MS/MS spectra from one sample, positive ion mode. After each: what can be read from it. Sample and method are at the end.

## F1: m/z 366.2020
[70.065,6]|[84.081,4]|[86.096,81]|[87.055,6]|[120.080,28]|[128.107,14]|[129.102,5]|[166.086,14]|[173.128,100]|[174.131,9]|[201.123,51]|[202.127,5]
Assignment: [M+H]+ of C18H27N3O5; a weak lead is Ser-Leu-Phe, CC(C)CC(NC(=O)C(N)CO)C(=O)NC(Cc1ccccc1)C(=O)O or something close to it. Class: Polypeptides. Confidence 0.53. Retention 350 s.
Candidates for C18H27N3O5 [M+H]+, with the chance of each: Ser-Leu-Phe, CC(C)CC(NC(=O)C(N)CO)C(=O)NC(Cc1ccccc1)C(=O)O (0.26); Ser-Ile-Phe, CCC(C)C(NC(=O)C(N)CO)C(=O)NC(Cc1ccccc1)C(=O)O (0.07); none of these (0.67)

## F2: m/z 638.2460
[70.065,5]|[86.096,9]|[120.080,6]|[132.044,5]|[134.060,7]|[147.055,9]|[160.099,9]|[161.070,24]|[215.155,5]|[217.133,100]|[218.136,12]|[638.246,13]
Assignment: By mass alone: 120.080 C8H10N+, 86.096 C5H12N+. Retention 438 s.

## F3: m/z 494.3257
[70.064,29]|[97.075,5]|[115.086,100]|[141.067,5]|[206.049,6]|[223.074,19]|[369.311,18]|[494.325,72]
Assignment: By mass alone: 115.086 C5H11N2O+, 70.064 C4H8N+. Retention 654 s.

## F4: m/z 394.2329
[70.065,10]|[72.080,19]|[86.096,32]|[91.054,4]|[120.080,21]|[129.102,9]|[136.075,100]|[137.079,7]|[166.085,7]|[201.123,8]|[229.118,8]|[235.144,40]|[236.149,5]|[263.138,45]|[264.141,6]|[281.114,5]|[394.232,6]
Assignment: Main product ions: 263.138 C14H19N2O3+, 235.144 C13H19N2O2+, 136.075 C8H10NO+, 86.096 C5H12N+. Likely formula C20H31N3O5 ([M+H]+, ion C20H32N3O5+). Confidence 0.96. Retention 339 s.
Candidates for C20H31N3O5 [M+H]+, with the chance of each: Tyr-Val-Leu, CC(C)CC(NC(=O)C(NC(=O)C(N)Cc1ccc(O)cc1)C(C)C)C(=O)O (0.07); Val-Tyr-Ile, CCC(C)C(NC(=O)C(Cc1ccc(O)cc1)NC(=O)C(N)C(C)C)C(=O)O (0.03); none of these (0.90)

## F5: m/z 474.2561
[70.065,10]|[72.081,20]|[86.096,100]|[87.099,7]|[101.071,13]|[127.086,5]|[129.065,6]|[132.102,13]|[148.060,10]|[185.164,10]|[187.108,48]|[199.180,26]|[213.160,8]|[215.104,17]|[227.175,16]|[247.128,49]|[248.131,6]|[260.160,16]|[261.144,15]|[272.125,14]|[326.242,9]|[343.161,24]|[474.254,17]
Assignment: Tentative composition C20H36N5O8+. This spectrum alone may not be enough to confirm it. Confidence 0.51. Retention 283 s.

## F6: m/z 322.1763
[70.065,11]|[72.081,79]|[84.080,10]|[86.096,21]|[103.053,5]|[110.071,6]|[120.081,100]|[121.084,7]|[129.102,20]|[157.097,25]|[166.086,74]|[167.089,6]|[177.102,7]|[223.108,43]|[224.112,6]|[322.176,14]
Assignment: [M+H]+ of C16H23N3O4; a weak lead is Val-Gly-Phe, CC(C)C(N)C(=O)NCC(=O)NC(Cc1ccccc1)C(=O)O or something close to it. Confidence 0.66. Retention 284 s.
Candidates for C16H23N3O4 [M+H]+, with the chance of each: Val-Gly-Phe, CC(C)C(N)C(=O)NCC(=O)NC(Cc1ccccc1)C(=O)O (0.66); none of these (0.34)

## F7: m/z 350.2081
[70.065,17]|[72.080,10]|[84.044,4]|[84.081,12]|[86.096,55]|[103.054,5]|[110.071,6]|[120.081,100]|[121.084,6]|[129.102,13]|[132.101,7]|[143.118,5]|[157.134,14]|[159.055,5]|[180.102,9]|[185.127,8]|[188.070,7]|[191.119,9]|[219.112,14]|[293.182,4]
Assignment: [M+H]+ of C18H27N3O4; a weak lead is Ala-Phe-Ile, CCC(C)C(NC(=O)C(Cc1ccccc1)NC(=O)C(C)N)C(=O)O or something close to it. Confidence 0.51. Retention 371 s.
Candidates for C18H27N3O4 [M+H]+, with the chance of each: Ala-Phe-Leu, CC(C)CC(NC(=O)C(Cc1ccccc1)NC(=O)C(C)N)C(=O)O (0.16); Ala-Phe-Ile, CCC(C)C(NC(=O)C(Cc1ccccc1)NC(=O)C(C)N)C(=O)O (0.12); none of these (0.72)

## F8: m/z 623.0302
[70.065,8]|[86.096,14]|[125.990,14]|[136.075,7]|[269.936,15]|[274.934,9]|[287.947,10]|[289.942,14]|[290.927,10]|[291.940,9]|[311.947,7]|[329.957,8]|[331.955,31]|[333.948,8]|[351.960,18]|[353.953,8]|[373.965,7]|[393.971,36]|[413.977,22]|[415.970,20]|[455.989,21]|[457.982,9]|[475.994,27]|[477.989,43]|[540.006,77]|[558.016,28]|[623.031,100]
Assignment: By mass alone: 136.075 C8H10NO+, 86.096 C5H12N+, 70.065 C4H8N+. Retention 436 s.

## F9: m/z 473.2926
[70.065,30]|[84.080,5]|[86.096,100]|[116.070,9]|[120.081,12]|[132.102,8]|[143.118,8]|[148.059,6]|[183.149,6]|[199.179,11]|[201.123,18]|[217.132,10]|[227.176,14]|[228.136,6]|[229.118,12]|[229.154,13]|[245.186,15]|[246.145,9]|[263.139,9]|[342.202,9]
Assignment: By mass alone: 120.081 C8H10N+, 86.096 C5H12N+, 70.065 C4H8N+. Retention 396 s.

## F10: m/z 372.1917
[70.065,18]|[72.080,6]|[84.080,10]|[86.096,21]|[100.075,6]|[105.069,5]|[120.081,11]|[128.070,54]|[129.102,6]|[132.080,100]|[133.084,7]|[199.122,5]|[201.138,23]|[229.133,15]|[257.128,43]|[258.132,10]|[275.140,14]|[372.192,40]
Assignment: Likely formula C20H25N3O4 ([M+H]+, ion C20H26N3O4+). Confidence 0.73. Retention 349 s.

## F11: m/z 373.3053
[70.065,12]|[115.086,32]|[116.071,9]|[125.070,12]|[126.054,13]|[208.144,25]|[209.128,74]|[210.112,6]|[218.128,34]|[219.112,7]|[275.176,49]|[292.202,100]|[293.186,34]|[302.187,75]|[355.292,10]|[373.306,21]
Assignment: Ion formula C20H41N2O4+; adduct and structure open. A better scan would help confirm this. Much of the strong signal is not assigned to this ion. Retention 634 s.

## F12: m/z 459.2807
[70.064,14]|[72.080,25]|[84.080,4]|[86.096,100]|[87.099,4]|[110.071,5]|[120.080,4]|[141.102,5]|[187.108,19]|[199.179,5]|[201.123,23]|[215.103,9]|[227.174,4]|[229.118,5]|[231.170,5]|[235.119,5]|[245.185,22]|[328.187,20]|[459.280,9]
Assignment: Assigned ions: 245.185 C12H25N2O3+, 201.123 C9H17N2O3+, 86.096 C5H12N+, 72.080 C4H10N+. [M+H]+ of C21H38N4O7; a weak lead is CCC(C)C(N)C(=O)NC(CC(C)C)C(=O)NC(CC(=O)O)C(=O)NC(C(=O)O)C(C)C or something close to it. Confidence 0.52. Retention 372 s.

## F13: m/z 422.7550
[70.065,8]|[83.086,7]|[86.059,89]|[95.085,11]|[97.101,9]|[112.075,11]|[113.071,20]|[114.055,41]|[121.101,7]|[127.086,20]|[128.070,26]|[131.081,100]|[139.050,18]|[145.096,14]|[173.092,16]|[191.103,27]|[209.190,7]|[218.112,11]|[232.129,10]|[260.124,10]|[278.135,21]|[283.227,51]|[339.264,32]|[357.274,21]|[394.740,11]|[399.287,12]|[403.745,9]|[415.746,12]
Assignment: By mass alone: 131.081 C5H11N2O2+, 114.055 C5H8NO2+, 86.059 C4H8NO+. Retention 625 s.

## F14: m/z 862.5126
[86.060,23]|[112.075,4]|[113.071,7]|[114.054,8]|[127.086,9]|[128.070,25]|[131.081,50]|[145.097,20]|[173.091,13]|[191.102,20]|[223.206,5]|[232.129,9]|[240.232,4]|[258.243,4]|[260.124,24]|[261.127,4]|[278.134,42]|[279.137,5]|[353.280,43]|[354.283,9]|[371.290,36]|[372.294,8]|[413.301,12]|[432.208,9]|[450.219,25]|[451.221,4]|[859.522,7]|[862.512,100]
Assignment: Likely formula C39H71N7O14 ([M+H]+, ion C39H72N7O14+). Confidence 0.82. Retention 657 s.
Candidates for C39H71N7O14 [M+H]+, with the chance of each: CCCCCCCCCCCCC(O)CC(=O)NC(CCCN(O)C(C)=O)C(=O)NC(CCCN(O)C(C)=O)C(=O)NC(CO)C(=O)NC(CCCN(O)C(C)=O)C(=O)O (in silico) (0.15); none of these (0.85)

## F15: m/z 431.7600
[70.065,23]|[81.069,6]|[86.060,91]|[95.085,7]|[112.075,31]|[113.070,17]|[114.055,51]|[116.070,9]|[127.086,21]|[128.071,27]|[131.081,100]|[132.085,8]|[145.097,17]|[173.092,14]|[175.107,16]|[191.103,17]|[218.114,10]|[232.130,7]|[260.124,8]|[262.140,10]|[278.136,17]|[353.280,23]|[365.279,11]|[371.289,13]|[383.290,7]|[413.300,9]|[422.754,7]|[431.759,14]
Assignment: By mass alone: 131.081 C5H11N2O2+, 114.055 C5H8NO2+, 86.060 C4H8NO+. Retention 655 s.

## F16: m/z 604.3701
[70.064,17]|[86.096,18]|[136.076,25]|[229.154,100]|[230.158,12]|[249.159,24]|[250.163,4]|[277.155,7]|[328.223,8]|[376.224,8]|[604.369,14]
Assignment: [M+H]+ of C31H49N5O7; a weak lead is CCC(C)C(NC(=O)C(N)Cc1ccc(O)cc1)C(=O)NC(C(=O)N1CCCC1C(=O)NC(CC(C)C)C(=O)O)C(C)C or something close to it. Confidence 0.52. Retention 426 s.
Candidates for C31H49N5O7 [M+H]+, with the chance of each: CCC(C)C(NC(=O)C(N)Cc1ccc(O)cc1)C(=O)NC(C(=O)N1CCCC1C(=O)NC(CC(C)C)C(=O)O)C(C)C (0.10); none of these (0.90)

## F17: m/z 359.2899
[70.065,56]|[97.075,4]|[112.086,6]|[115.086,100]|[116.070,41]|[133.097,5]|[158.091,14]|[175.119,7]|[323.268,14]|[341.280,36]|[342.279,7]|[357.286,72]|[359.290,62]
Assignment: Neutral losses: 2 H2O to 323.268. [M+H]+ of C19H38N2O4; probably 3-hydroxytetradecanoyl ornithine, CCCCCCCCCCCC(O)CC(=O)NC(CCCN)C(=O)O or a near isomer. Class: Carboxylic acids and derivatives. Confidence 0.87. Retention 614 s.
Candidates for C19H38N2O4 [M+H]+, with the chance of each: 3-hydroxytetradecanoyl ornithine, CCCCCCCCCCCC(O)CC(=O)NC(CCCN)C(=O)O (0.87); none of these (0.13)

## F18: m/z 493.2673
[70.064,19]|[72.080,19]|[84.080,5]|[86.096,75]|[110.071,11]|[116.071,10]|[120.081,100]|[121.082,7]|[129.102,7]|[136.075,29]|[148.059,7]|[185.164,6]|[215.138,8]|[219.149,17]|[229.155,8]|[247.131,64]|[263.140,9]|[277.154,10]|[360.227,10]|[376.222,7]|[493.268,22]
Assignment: By mass alone: 136.075 C8H10NO+, 120.081 C8H10N+, 86.096 C5H12N+. Retention 354 s.

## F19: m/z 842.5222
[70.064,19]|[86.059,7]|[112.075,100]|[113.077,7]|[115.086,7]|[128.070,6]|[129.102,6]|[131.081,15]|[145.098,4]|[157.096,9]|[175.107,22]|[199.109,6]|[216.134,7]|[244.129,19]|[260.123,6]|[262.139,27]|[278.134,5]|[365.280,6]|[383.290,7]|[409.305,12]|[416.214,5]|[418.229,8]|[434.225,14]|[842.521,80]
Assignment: By mass alone: 131.081 C5H11N2O2+, 86.059 C4H8NO+, 70.064 C4H8N+. Retention 645 s.

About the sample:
Organism or sample type: Vibrio coralliilyticus
Acquired on: impact II
Sample: extract: dried (lyophilized) material; material: bacterial culture from coral isolate
